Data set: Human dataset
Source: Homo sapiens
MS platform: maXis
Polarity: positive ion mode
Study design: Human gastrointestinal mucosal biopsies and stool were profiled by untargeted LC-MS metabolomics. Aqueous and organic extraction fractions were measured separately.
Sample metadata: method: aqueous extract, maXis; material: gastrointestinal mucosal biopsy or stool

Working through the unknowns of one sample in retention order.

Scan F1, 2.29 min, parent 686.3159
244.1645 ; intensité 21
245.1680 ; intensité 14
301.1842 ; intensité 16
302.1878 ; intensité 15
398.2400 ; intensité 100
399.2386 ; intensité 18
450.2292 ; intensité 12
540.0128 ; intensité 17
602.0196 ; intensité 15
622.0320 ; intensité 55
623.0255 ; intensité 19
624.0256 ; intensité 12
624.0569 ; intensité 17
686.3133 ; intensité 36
Likely formula C29H47N7O10S ([M+H]+, ion C29H48N7O10S+). This scan alone may not settle the call. Estimated probability 0.86.
Peak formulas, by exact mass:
- 686.3133 = C29H48N7O10S+ (precursor)
- 245.1680 = C12H25N2OS+
- 244.1645 = C11H22N3O3+
Candidates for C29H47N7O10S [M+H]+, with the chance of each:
- 0.17 CSCCC(NC(C)=O)C(=O)NC(CC(=O)O)C(=O)N1CCCC1C(=O)NCC(=O)N1CCCC1C(=O)NC(CCCCN)C(=O)O (in silico)
- 0.83 other

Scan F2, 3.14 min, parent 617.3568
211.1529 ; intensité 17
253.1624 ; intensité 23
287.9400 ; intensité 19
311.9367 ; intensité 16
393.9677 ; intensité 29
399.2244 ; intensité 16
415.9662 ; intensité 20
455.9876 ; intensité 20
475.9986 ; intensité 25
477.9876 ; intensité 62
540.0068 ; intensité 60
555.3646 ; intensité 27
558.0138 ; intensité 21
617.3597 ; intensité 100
Best ion formula, uncertain: C26H49N8O9+. This scan alone may not settle the call. Some main peaks are unassigned, so the spectrum may be mixed.

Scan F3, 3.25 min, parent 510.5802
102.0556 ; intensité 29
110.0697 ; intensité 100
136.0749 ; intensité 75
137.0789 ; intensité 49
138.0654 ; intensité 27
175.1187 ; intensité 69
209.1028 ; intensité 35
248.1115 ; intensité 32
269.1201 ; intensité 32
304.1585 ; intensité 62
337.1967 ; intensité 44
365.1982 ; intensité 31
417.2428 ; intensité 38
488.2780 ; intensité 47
Low-mass fragments fit 102.0556 C4H8NO2+.

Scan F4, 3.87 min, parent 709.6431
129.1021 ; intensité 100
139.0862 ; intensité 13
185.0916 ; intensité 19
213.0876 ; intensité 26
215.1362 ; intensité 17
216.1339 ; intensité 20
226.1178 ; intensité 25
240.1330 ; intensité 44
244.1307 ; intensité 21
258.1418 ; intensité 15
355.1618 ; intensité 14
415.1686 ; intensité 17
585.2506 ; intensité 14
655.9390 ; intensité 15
Ranked ion formulas (unconfirmed): C43H85N2O5+ (74% of fragment height).

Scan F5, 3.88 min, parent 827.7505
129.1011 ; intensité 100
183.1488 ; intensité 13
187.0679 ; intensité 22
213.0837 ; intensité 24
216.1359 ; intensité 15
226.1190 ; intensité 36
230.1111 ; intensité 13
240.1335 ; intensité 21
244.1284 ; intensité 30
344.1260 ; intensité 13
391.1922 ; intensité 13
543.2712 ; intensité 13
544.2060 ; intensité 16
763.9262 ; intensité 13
Not annotated.

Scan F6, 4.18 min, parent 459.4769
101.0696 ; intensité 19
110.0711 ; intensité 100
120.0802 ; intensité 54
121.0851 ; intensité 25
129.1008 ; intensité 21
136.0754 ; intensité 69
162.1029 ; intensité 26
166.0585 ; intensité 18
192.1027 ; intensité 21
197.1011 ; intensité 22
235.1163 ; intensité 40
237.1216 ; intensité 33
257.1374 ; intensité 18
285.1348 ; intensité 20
Low-mass fragments fit 120.0802 C8H10N+, 101.0696 C4H9N2O+.

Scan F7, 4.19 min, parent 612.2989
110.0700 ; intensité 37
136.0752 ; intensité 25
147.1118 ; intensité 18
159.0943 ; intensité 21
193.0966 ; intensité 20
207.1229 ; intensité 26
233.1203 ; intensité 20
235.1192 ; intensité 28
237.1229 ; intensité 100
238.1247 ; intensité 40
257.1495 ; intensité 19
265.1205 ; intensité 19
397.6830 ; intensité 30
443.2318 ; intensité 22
Low-mass fragments fit 147.1118 C6H15N2O2+.

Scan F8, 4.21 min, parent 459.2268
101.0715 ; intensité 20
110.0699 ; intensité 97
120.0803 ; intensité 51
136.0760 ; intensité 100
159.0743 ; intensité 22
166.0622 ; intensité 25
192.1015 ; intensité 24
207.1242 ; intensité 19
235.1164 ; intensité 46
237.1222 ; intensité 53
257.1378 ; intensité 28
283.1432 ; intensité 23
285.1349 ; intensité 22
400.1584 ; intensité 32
Low-mass fragments fit 120.0803 C8H10N+, 101.0715 C4H9N2O+.

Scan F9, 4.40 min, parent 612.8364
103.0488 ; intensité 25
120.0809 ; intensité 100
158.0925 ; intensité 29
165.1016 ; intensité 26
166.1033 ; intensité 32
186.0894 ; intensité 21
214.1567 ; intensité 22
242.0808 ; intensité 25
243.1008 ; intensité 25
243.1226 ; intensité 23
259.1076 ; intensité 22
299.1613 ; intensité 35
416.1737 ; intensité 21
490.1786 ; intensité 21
Low-mass fragments fit 120.0809 C8H10N+, 103.0488 C3H7N2O2+.

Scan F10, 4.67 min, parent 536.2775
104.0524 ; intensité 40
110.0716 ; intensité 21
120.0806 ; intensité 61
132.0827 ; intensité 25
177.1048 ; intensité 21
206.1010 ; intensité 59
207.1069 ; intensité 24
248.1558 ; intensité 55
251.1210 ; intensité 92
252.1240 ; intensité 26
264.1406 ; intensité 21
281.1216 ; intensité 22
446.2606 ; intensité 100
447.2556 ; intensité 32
Low-mass fragments fit 120.0806 C8H10N+.

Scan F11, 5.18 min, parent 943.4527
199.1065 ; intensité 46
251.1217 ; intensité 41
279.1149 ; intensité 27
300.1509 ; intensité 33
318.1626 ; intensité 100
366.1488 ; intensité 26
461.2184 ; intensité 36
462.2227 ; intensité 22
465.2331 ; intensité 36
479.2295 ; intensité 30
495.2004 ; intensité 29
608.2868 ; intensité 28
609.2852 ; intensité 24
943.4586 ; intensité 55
Best ion formula, uncertain: C45H67N8O12S+. Estimated probability 0.62.

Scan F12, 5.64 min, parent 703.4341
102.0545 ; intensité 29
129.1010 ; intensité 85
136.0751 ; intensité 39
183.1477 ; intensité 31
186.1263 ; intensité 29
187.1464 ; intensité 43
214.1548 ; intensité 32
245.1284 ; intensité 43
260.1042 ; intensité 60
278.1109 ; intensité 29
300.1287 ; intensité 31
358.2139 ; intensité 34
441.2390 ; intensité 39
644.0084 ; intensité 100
Low-mass fragments fit 102.0545 C4H8NO2+.

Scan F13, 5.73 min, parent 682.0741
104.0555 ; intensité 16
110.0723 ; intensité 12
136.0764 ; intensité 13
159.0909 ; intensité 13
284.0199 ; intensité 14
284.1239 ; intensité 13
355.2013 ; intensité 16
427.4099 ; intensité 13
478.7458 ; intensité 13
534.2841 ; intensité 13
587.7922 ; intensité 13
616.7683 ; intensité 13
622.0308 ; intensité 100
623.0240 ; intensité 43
Low-mass fragments fit 159.0909 C10H11N2+, 136.0764 C8H10NO+.

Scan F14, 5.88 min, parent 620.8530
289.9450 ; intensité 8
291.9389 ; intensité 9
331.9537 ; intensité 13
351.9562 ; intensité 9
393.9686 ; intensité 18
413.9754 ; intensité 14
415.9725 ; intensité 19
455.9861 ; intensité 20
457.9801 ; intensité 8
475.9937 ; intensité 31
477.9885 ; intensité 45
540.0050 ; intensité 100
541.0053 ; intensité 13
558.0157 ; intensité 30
Likely inorganic or metal-containing ion. Estimated probability 0.80.

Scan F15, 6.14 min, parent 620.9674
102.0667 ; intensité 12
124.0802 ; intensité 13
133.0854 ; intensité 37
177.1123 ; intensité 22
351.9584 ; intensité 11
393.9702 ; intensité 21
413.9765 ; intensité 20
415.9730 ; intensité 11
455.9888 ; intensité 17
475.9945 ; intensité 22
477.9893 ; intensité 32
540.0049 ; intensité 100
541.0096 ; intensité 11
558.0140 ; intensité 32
Likely inorganic or metal-containing ion. This scan alone may not settle the call. Estimated probability 0.78.

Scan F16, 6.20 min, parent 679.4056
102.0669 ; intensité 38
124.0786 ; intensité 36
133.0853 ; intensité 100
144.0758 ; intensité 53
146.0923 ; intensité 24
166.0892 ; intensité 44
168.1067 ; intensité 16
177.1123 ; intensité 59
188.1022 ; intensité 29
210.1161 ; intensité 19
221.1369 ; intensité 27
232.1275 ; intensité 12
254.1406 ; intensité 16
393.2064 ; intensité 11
Tentatively HO-PEG15-OH, OCCOCCOCCOCCOCCOCCOCCOCCOCCOCCOCCOCCOCCOCCOCCO (C30H62O16, [M+H]+). This scan alone may not settle the call. Estimated probability 0.53.
Peak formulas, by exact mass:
- 221.1369 = C10H21O5+
- 177.1123 = C8H17O4+
- 133.0853 = C6H13O3+
Candidates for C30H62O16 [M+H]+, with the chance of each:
- 0.53 HO-PEG15-OH, OCCOCCOCCOCCOCCOCCOCCOCCOCCOCCOCCOCCOCCOCCOCCO
- 0.47 other

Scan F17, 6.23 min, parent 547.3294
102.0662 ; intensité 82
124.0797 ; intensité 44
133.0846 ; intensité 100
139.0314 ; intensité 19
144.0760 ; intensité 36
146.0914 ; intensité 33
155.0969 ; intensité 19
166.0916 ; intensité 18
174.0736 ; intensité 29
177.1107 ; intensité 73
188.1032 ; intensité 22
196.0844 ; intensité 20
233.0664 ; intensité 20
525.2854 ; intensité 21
Tentatively dodecaethylene glycol, OCCOCCOCCOCCOCCOCCOCCOCCOCCOCCOCCOCCO (C24H50O13, [M+H]+). Some main peaks are unassigned, so the spectrum may be mixed.

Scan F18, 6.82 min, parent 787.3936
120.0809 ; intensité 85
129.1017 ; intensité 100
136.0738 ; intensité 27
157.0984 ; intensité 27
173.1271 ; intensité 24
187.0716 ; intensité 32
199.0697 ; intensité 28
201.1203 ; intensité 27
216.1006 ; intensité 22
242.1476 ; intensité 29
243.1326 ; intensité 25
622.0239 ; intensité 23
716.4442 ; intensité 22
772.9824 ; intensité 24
Low-mass fragments fit 120.0809 C8H10N+.

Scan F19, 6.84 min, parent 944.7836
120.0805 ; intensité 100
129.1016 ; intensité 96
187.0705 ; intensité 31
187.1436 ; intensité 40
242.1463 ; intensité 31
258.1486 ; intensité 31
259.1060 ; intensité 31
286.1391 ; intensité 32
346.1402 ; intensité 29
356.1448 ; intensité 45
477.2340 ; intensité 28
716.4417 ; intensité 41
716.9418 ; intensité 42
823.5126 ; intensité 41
Low-mass fragments fit 120.0805 C8H10N+.

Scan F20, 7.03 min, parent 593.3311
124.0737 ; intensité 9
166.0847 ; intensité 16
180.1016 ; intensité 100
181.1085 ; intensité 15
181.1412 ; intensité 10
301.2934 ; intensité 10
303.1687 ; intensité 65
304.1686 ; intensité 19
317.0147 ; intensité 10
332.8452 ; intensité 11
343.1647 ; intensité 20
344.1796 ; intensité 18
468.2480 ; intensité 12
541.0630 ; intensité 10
Likely formula C33H44N4O6 ([M+H]+, ion C33H45N4O6+). Likely class: Tetrapyrroles and derivatives. Estimated probability 0.89.
Peak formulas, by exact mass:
- 344.1796 = C15H26N3O6+
- 343.1647 = C19H23N2O4+
- 304.1686 = C21H22NO+
- 303.1687 = C17H23N2O3+
- 181.1085 = C8H13N4O+
- 180.1016 = C10H14NO2+
Candidates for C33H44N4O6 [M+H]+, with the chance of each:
- 0.47 Urobilinogen, CCC1=C(C)C(Cc2[nH]c(Cc3[nH]c(CC4NC(=O)C(C)=C4CC)c(C)c3CCC(=O)O)c(CCC(=O)O)c2C)NC1=O
- 0.05 CCC1=C(C)C(Cc2[nH]c(Cc3[nH]c(C=C4NC(=O)C(C)C4CC)c(C)c3CCC(=O)O)c(CCC(=O)O)c2C)NC1=O
- 0.04 CCC1=C(C)C(Cc2[nH]c(Cc3[nH]c(CC4NC(=O)C(CC)=C4C)c(C)c3CCC(=O)O)c(CCC(=O)O)c2C)NC1=O
- 0.03 C=CC1=C(O)NC(Cc2[nH]c(Cc3[nH]c(C=C4NC(=O)C(C)C4CC)c(C)c3CCC(=O)O)c(CCC(=O)O)c2C)C1C
- 0.41 other

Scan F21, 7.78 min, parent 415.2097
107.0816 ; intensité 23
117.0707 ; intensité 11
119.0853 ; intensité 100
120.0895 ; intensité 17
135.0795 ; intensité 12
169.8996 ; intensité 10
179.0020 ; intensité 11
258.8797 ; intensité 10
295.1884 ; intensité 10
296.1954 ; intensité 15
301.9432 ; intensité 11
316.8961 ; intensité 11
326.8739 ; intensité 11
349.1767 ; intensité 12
Best ion formula, uncertain: C24H31O6+. Estimated probability 0.77.
Peak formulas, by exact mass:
- 349.1767 = C23H25O3+
- 295.1884 = C17H27O4+
- 135.0795 = C9H11O+
- 119.0853 = C9H11+
- 117.0707 = C9H9+

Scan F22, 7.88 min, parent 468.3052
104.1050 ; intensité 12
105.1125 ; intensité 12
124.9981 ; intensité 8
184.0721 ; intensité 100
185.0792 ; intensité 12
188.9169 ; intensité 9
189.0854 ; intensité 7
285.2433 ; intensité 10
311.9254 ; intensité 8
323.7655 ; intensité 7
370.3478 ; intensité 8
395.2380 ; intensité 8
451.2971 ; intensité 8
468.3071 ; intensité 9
Best ion formula, uncertain: C22H47NO7P+. Estimated probability 0.77.
Peak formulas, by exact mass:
- 468.3071 = C22H47NO7P+ (precursor)
- 285.2433 = C17H33O3+
- 185.0792 = C9H13O4+
- 184.0721 = C5H15NO4P+
- 124.9981 = C2H6O4P+

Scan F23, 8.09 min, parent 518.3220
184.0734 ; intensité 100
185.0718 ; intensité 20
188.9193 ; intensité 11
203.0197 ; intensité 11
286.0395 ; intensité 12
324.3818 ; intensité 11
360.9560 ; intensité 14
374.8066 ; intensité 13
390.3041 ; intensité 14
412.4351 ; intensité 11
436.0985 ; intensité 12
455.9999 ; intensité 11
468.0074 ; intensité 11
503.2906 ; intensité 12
Best ion formula, uncertain: C26H49NO7P+.

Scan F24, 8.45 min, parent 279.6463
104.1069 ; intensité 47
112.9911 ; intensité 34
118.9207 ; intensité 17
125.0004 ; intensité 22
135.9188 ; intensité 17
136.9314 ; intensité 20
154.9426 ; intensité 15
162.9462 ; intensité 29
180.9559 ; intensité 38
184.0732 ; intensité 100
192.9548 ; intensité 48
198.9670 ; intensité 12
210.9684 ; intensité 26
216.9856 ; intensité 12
No annotation.

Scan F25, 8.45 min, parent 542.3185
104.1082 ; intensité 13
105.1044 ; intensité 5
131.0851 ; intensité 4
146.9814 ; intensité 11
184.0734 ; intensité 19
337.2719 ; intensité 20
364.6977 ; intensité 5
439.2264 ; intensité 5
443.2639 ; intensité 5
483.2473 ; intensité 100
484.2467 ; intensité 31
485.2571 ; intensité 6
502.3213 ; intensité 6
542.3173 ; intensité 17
Best ion formula, uncertain: C26H50NNaO7P+. Estimated probability 0.70.
Peak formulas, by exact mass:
- 542.3173 = C26H50NNaO7P+ (precursor)
- 483.2473 = C23H41NaO7P+
- 146.9814 = C2H5NaO4P+
- 131.0851 = C10H11+

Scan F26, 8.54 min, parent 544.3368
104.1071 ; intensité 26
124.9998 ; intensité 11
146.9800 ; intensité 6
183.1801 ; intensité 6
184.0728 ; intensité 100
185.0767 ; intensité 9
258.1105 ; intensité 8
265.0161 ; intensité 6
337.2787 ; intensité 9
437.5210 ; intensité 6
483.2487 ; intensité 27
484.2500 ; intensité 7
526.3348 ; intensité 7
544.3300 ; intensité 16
Tentatively the lipid LPC 20:4 (C28H50NO7P, [M+H]+). Estimated probability 0.60.
Peak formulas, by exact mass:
- 184.0728 = C5H15NO4P+
- 124.9998 = C2H6O4P+
- 104.1071 = C5H14NO+

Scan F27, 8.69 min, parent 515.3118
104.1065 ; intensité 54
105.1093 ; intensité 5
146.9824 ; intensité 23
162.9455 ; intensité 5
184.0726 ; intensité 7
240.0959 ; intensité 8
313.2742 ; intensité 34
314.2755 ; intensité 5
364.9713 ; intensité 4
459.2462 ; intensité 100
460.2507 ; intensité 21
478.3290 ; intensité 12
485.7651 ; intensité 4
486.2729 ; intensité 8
Precursor loses C4H8 to 459.2462. Low-mass fragments fit 104.1065 C5H14NO+.

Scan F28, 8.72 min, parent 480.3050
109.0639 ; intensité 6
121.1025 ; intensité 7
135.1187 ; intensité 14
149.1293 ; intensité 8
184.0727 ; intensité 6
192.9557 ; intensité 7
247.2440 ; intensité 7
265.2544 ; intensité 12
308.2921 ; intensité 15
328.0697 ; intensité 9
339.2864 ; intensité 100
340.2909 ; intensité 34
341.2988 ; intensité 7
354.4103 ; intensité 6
Best ion formula, uncertain: C23H47NO7P+. Estimated probability 0.90.
Peak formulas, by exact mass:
- 339.2864 = C21H39O3+
- 308.2921 = C20H38NO+
- 184.0727 = C5H15NO4P+
- 109.0639 = C7H9O+

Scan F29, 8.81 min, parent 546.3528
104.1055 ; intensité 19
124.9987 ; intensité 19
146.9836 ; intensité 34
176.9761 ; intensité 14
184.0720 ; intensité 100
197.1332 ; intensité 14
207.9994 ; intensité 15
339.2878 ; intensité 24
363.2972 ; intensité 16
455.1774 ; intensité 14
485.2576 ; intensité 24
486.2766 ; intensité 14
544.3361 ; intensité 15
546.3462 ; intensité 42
Best ion formula, uncertain: C28H53NO7P+. Likely class: Glycerophospholipids. Estimated probability 0.56.
Peak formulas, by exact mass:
- 339.2878 = C21H39O3+
- 207.9994 = C5H7NO6P+
- 197.1332 = C15H17+
- 184.0720 = C5H15NO4P+
- 146.9836 = C4H4O4P+
- 124.9987 = C2H6O4P+
- 104.1055 = C5H14NO+
